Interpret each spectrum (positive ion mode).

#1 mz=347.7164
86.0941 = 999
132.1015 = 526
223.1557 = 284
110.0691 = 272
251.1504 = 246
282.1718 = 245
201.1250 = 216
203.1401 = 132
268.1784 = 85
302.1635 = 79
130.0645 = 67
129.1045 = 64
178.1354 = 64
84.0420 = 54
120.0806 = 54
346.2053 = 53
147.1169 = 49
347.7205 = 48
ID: By mass alone: 132.1015 C6H14NO2+, 130.0645 C9H8N+, 120.0806 C8H10N+. Retention 3.3 min.

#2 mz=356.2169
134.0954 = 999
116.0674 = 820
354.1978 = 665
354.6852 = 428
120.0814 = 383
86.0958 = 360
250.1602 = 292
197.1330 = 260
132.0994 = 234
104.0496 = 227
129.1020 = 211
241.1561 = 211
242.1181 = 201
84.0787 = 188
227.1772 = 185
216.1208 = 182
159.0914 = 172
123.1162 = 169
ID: Ion formula probably C17H30N3O5+. A better scan would help confirm this. Retention 3.3 min.

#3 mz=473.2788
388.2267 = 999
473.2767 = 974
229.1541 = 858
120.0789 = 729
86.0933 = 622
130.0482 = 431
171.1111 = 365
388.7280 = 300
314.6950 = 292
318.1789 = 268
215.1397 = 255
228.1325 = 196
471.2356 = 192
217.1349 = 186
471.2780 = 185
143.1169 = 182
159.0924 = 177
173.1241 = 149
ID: Ion C22H41N4O5S+, likely [M+H]+ of C22H40N4O5S; structure open. A better scan would help confirm this. Estimated probability 0.81. Retention 3.3 min.
Fragment ions: m/z 143.1169 C7H15N2O+ | m/z 171.1111 C8H15N2O2+ | m/z 228.1325 C10H18N3O3+ | m/z 229.1541 C11H21N2O3+ | m/z 473.2767 C22H41N4O5S+ precursor

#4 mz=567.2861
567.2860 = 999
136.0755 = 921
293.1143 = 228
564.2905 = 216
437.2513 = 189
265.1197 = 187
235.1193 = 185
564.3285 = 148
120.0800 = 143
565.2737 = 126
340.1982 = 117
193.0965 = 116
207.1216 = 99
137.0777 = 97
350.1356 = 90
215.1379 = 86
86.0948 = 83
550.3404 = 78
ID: By mass alone: 136.0755 C8H10NO+, 120.0800 C8H10N+. Retention 3.3 min.

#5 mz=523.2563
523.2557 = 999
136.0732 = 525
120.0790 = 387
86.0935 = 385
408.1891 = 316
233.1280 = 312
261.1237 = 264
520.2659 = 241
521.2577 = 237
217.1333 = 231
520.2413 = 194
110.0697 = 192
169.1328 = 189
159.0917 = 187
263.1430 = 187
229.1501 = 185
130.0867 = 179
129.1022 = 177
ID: Ion formula probably C28H35N4O6+. Retention 3.3 min.

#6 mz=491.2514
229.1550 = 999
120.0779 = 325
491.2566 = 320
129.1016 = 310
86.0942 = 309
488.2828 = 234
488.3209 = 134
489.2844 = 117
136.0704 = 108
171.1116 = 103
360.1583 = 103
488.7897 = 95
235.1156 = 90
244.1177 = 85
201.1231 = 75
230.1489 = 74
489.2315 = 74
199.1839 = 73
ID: Ion formula probably C24H35N4O7+. A better scan would help confirm this. Retention 3.3 min.

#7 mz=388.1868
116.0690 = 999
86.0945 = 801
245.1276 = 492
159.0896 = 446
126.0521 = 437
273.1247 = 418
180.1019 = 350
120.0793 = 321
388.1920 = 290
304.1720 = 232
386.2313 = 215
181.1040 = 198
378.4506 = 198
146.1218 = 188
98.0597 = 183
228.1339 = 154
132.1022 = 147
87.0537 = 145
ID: Ion formula probably C20H26N3O5+. Retention 3.3 min.

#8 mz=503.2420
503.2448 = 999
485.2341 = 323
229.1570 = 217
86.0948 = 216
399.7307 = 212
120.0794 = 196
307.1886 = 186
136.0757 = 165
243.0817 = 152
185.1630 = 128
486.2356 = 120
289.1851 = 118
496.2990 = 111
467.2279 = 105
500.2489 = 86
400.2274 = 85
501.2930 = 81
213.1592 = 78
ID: By mass alone: 136.0757 C8H10NO+. Retention 3.3 min.

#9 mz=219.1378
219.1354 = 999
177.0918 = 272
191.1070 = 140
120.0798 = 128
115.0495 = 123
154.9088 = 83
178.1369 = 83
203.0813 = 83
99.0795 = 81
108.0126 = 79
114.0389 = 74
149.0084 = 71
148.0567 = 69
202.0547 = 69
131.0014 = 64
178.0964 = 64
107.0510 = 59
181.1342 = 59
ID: Unassigned. Retention 3.3 min.

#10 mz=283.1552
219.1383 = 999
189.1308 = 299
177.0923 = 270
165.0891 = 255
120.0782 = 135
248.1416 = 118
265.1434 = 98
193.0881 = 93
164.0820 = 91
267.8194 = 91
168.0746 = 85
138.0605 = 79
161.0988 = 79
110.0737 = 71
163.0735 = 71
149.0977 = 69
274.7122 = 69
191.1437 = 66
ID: Ion formula probably C15H23O5+. Retention 3.3 min.

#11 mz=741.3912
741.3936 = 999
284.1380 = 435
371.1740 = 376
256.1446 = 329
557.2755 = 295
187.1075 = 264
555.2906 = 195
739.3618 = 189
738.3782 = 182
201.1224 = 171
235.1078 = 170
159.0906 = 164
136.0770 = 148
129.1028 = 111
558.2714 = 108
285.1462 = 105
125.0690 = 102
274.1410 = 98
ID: Ion C36H53N8O9+, likely [M+H]+ of C36H52N8O9; structure open. Likely class: Polypeptides. A better scan would help confirm this. Estimated probability 0.82. Retention 3.4 min.
Fragment ions: m/z 159.0906 C10H11N2+ | m/z 187.1075 C8H15N2O3+ | m/z 201.1224 C9H17N2O3+ | m/z 256.1446 C17H20O2+• | m/z 284.1380 C16H18N3O2+ | m/z 741.3936 C36H53N8O9+ precursor

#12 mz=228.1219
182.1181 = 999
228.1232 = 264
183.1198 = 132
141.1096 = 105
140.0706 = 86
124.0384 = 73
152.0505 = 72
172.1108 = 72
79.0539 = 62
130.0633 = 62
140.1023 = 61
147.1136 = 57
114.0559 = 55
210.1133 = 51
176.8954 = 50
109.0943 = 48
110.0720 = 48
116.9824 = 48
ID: Ion formula probably C11H18NO4+. A better scan would help confirm this. Retention 3.4 min.

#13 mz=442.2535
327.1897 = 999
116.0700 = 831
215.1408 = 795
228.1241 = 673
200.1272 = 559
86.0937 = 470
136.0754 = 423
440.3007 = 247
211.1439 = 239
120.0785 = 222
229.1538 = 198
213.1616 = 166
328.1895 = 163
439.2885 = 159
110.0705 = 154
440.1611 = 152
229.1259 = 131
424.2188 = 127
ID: [M+H]+ of C21H35N3O7; a weak lead is COC(=O)CCC(=O)NC(CC(C)C)C(=O)NC(C(=O)N1CCCC1C(=O)O)C(C)C or something close to it. Likely class: Carboxylic acids and derivatives. Estimated probability 0.51. Retention 3.4 min.
Fragment ions: m/z 110.0705 C5H8N3+ | m/z 116.0700 C5H10NO2+ | m/z 136.0754 C8H10NO+ | m/z 200.1272 C10H18NO3+ | m/z 211.1439 C11H19N2O2+ | m/z 215.1408 C13H17N3+• | m/z 228.1241 C14H16N2O+• | m/z 229.1538 C11H21N2O3+ | m/z 327.1897 C16H27N2O5+ (loss of C5H9NO2) | m/z 328.1895 C20H26NO3+ (loss of CH10N2O4) | m/z 424.2188 C21H32N2O7+•
Chance of each structure for C21H35N3O7 [M+H]+: COC(=O)CCC(=O)NC(CC(C)C)C(=O)NC(C(=O)N1CCCC1C(=O)O)C(C)C: 0.11 | CC(C)CC(NC(=O)CCCC(=O)O)C(=O)NC(C(=O)N1CCCC1C(=O)O)C(C)C (in silico): 0.03 | not listed: 0.86

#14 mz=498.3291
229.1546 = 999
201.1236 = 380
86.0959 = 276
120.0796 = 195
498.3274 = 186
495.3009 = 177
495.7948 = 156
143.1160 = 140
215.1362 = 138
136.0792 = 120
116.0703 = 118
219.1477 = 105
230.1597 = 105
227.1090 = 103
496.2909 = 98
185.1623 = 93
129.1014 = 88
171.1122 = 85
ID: Ion formula probably C24H44N5O6+. Estimated probability 0.59. Retention 3.4 min.
Fragment ions: m/z 86.0959 C5H12N+ | m/z 116.0703 C5H10NO2+ | m/z 120.0796 C8H10N+ | m/z 129.1014 C6H13N2O+ | m/z 171.1122 C8H15N2O2+ | m/z 219.1477 C13H19N2O+ | m/z 229.1546 C11H21N2O3+ | m/z 498.3274 C24H44N5O6+ precursor

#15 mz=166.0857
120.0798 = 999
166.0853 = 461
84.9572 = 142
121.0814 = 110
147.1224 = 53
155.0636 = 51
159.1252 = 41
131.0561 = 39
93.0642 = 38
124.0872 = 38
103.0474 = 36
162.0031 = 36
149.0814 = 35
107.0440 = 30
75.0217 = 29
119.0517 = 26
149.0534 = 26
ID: Formula candidates: C9H12NO2+ (score 0.37, explains 28%). Precursor loses CH2O2 to 120.0798. By mass alone: 120.0798 C8H10N+. Retention 3.4 min.

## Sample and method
Organism: Mus musculus
MS platform: maXis
Preparation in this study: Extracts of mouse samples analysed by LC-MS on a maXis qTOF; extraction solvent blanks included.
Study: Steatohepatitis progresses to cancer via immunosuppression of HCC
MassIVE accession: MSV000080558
